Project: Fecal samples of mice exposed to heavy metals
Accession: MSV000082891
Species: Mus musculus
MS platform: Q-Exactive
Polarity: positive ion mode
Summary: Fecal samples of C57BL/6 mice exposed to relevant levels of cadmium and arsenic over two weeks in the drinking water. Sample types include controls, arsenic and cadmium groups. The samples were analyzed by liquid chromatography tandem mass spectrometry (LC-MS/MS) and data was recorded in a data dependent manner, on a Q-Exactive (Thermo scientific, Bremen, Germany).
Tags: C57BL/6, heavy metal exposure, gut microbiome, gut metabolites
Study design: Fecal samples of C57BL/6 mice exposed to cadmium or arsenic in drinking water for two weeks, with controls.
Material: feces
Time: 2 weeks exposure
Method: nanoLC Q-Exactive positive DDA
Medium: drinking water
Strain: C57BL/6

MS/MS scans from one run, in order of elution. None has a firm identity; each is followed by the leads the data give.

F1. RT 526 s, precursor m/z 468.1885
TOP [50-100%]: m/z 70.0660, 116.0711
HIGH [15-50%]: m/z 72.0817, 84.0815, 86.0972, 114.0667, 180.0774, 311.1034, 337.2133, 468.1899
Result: C23H26N5O6+; most likely C23H25N5O6 as [M+H]+. No structure assigned.
Peaks: m/z 70.0660 C4H8N+; m/z 72.0817 C4H10N+; m/z 84.0815 C5H10N+; m/z 86.0972 C5H12N+; m/z 114.0667 C4H8N3O+; m/z 116.0711 C5H10NO2+; m/z 180.0774 C8H10N3O2+; m/z 311.1034 C17H15N2O4+ (C6H11N3O2 lost); m/z 468.1899 precursor

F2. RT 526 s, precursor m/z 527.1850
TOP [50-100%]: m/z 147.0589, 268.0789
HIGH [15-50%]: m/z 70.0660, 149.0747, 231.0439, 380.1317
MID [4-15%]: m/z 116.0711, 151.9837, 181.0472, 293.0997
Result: C19H35N4O9S2+; most likely C19H34N4O9S2 as [M+H]+. No structure assigned.
Peaks: m/z 70.0660 C4H8N+; m/z 116.0711 C5H10NO2+; m/z 147.0589 C5H11N2OS+; m/z 149.0747 C5H13N2OS+; m/z 380.1317 C14H26N3O5S2+ (C5H9NO4 lost)
Ranked candidates for C19H34N4O9S2 [M+H]+: CC(C)(CO)C(O)C(=O)NCCC(=O)NCCSSCC(NC(=O)CCC(N)C(=O)O)C(=O)O (in silico), p=0.13; not listed, p=0.87

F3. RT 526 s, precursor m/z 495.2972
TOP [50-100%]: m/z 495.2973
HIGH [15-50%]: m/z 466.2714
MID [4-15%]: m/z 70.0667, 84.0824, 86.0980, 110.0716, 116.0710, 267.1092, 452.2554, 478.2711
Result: C28H39N4O4+; most likely C28H38N4O4 as [M+H]+. No structure assigned.
Peaks: m/z 110.0716 C5H8N3+; m/z 116.0710 C5H10NO2+; m/z 267.1092 C11H15N4O4+; m/z 452.2554 C26H34N3O4+ (C2H5N lost); m/z 466.2714 C27H36N3O4+ (CH3N lost); m/z 478.2711 C28H36N3O4+ (NH3 lost); m/z 495.2973 precursor
Ranked candidates for C28H38N4O4 [M+H]+: O=C1CC2NCCCNCCCCN(CCCN1)C(=O)CCc1ccc(O)c(c1)Oc1ccc2cc1 (in silico), p=0.11; O=C1CC(c2ccc(O)cc2)NCCCNCCCCN(C(=O)C=Cc2ccc(O)cc2)CCCN1, p=0.04; O=C1CC2NCCCNCCCCN(CCCN1)C(=O)C(Cc1ccc(O)cc1)c1cc2ccc1O (in silico), p=0.03; not listed, p=0.82

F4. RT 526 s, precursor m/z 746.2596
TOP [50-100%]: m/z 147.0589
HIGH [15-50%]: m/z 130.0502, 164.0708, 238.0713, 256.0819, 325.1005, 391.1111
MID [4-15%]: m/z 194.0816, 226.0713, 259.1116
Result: By mass alone: 130.0502 C5H8NO3+. No confident formula. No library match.

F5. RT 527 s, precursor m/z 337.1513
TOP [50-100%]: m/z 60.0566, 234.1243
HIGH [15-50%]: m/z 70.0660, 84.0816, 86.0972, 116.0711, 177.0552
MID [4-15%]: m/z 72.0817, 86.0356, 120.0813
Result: By mass alone: 120.0813 C8H10N+, 116.0711 C5H10NO2+, 86.0972 C5H12N+, 84.0816 C5H10N+, 72.0817 C4H10N+, 70.0660 C4H8N+. Often a marker: 86.0972 (leucine or isoleucine immonium), 84.0816 (lysine or pipecolate immonium), 70.0660 (proline immonium); isomers are possible. Candidate ion formulas, none certain: C15H21N4O5+ (97% of fragment height). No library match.

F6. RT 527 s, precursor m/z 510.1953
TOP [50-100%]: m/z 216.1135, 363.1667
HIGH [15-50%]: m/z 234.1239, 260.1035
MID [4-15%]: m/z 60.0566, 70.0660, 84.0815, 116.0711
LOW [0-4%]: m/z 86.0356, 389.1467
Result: By mass alone: 70.0660 C4H8N+. Candidate ion formulas, none certain: C19H32N3O13+ (100% of fragment height). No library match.

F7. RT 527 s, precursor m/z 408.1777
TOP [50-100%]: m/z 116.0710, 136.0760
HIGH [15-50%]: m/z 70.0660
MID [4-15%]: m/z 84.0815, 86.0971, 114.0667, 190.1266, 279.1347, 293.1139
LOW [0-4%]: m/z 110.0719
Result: Tentatively Tyr-Glu-Pro, NC(Cc1ccc(O)cc1)C(=O)NC(CCC(=O)O)C(=O)N1CCCC1C(=O)O or a related isomer (C19H25N3O7, [M+H]+). Class: Carboxylic acids and derivatives.
Peaks: m/z 70.0660 C4H8N+; m/z 84.0815 C5H10N+; m/z 86.0971 C5H12N+; m/z 114.0667 C4H8N3O+; m/z 116.0710 C5H10NO2+; m/z 136.0760 C8H10NO+; m/z 279.1347 C14H19N2O4+ (C5H7NO3 lost); m/z 293.1139 C14H17N2O5+ (C5H9NO2 lost)
Ranked candidates for C19H25N3O7 [M+H]+: NC(CCC(=O)NC(Cc1ccc(O)cc1)C(=O)N1CCCC1C(=O)O)C(=O)O (in silico), p=0.13; Tyr-Glu-Pro, NC(Cc1ccc(O)cc1)C(=O)NC(CCC(=O)O)C(=O)N1CCCC1C(=O)O, p=0.04; not listed, p=0.83

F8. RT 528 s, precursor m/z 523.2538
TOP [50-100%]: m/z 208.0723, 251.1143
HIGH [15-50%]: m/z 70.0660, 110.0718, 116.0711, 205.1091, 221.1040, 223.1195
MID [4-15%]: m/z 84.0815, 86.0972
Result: By mass alone: 116.0711 C5H10NO2+, 110.0718 C5H8N3+, 86.0972 C5H12N+, 84.0815 C5H10N+, 70.0660 C4H8N+. Often a marker: 110.0718 (histidine immonium), 70.0660 (proline immonium); isomers are possible. No confident formula. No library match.

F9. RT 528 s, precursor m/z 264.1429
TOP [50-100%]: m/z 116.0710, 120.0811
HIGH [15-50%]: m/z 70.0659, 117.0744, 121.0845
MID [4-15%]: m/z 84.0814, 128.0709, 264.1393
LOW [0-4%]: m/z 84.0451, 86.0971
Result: By mass alone: 120.0811 C8H10N+, 116.0710 C5H10NO2+, 84.0814 C5H10N+, 70.0659 C4H8N+. Often a marker: 120.0811 (phenylalanine immonium), 70.0659 (proline immonium); isomers are possible. No confident formula. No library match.

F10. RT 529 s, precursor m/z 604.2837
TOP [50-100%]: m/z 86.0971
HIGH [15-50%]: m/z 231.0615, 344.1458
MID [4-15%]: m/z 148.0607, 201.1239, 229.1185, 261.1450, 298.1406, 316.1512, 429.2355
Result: By mass alone: 86.0971 C5H12N+. Often a marker: 86.0971 (leucine or isoleucine immonium); isomers are possible. No confident formula. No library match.

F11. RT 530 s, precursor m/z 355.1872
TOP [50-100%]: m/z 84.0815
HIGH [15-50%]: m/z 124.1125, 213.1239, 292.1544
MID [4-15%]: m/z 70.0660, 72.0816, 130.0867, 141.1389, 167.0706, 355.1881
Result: Best ion formula, uncertain: C17H27N2O6+.
Peaks: m/z 70.0660 C4H8N+; m/z 72.0816 C4H10N+; m/z 84.0815 C5H10N+; m/z 124.1125 C8H14N+; m/z 130.0867 C6H12NO2+; m/z 141.1389 C8H17N2+; m/z 167.0706 C9H11O3+ (C8H16N2O3 lost); m/z 213.1239 C10H17N2O3+ (C7H10O3 lost); m/z 292.1544 C16H22NO4+ (CH5NO2 lost); m/z 355.1881 precursor

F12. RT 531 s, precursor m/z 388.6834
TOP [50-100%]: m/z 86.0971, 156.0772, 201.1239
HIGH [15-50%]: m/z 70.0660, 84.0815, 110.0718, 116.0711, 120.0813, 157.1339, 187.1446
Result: By mass alone: 156.0772 C6H10N3O2+, 120.0813 C8H10N+, 116.0711 C5H10NO2+, 86.0971 C5H12N+, 84.0815 C5H10N+, 70.0660 C4H8N+. Often a marker: 120.0813 (phenylalanine immonium), 86.0971 (leucine or isoleucine immonium), 84.0815 (lysine or pipecolate immonium); isomers are possible. No confident formula. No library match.

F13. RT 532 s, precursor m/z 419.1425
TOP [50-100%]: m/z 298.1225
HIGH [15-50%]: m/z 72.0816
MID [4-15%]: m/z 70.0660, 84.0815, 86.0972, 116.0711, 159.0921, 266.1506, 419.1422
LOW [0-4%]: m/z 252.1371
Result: By mass alone: 159.0921 C10H11N2+, 116.0711 C5H10NO2+, 84.0815 C5H10N+, 72.0816 C4H10N+, 70.0660 C4H8N+. Candidate ion formulas, none certain: C16H27N4O5S2+ (100% of fragment height). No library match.

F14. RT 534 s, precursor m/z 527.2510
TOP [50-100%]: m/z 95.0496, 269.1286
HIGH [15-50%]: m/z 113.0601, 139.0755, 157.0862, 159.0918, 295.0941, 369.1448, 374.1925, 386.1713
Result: C27H35N4O7+; most likely C27H34N4O7 as [M+H]+. No structure assigned. This scan alone may not settle the call.
Peaks: m/z 95.0496 C6H7O+; m/z 113.0601 C6H9O2+; m/z 139.0755 C8H11O2+; m/z 157.0862 C8H13O3+; m/z 159.0918 C10H11N2+; m/z 269.1286 C16H17N2O2+; m/z 295.0941 C13H15N2O6+; m/z 369.1448 C20H21N2O5+ (C7H14N2O2 lost); m/z 374.1925 C16H28N3O7+ (C11H7N lost); m/z 386.1713 C20H24N3O5+ (C7H11NO2 lost)

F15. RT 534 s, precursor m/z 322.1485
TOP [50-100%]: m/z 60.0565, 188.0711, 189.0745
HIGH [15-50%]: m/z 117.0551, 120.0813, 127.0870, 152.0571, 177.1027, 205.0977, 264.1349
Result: C16H21N2O5+; most likely C16H20N2O5 as [M+H]+. No structure assigned. What was isolated is the M+1 isotope of that ion.
